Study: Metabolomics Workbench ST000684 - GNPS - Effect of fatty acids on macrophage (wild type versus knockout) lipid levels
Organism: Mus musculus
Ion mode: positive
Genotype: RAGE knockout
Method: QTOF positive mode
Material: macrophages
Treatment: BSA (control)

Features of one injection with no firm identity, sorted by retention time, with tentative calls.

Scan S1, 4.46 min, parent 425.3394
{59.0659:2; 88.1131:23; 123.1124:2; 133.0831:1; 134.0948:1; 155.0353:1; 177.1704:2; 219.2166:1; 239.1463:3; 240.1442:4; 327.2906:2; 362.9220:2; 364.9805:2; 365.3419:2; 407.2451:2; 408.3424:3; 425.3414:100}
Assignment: The ion is C27H46NaO2+. This ion alone may not settle the call.

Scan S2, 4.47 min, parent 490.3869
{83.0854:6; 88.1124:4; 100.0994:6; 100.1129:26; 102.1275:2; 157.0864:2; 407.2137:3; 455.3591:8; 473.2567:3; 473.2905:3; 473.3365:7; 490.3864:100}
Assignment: Fragments with one fitting formula: 157.0864 C8H13O3+, 102.1275 C6H16N+, 100.1129 C6H14N+, 88.1124 C5H14N+, 83.0854 C6H11+.

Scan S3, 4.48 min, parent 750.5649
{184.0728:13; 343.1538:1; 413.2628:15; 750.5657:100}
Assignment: Ion formula probably C40H81NO9P+. Likely class: Glycerophospholipids.
Peak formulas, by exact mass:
- 750.5657 precursor
- 413.2628 C19H42O7P+
- 184.0728 C5H15NO4P+

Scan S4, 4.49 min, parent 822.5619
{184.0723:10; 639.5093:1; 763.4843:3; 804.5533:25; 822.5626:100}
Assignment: Likely the lipid PC 38:6;O (C46H80NO9P, [M+H]+).
Peak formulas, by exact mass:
- 822.5626 precursor
- 804.5533 C46H79NO8P+ (H2O lost)
- 763.4843 C43H72O9P+ (C3H9N lost)
- 184.0723 C5H15NO4P+

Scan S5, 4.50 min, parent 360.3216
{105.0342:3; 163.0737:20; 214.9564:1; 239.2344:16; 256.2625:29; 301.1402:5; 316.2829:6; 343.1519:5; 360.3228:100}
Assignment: Ion formula probably C22H43NNaO+. This ion alone may not settle the call.

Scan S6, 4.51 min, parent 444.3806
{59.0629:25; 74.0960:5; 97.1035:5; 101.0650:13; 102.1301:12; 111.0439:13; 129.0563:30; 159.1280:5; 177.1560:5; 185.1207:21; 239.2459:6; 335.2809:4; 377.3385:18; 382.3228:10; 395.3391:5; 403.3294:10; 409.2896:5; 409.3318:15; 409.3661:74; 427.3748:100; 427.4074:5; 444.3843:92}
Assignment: Fragments with one fitting formula: 74.0960 C4H12N+. Tentative formulas, best first: C24H50N3O4+, score 0.16.

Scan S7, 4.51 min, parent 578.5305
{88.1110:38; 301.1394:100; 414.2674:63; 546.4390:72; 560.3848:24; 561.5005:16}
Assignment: Neutral losses: NH3 to 561.5005. Fragments with one fitting formula: 88.1110 C5H14N+.

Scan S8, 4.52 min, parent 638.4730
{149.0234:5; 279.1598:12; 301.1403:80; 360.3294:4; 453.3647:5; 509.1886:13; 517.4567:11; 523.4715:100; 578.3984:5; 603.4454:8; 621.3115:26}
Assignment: Ion formula probably C33H69NO8P+.
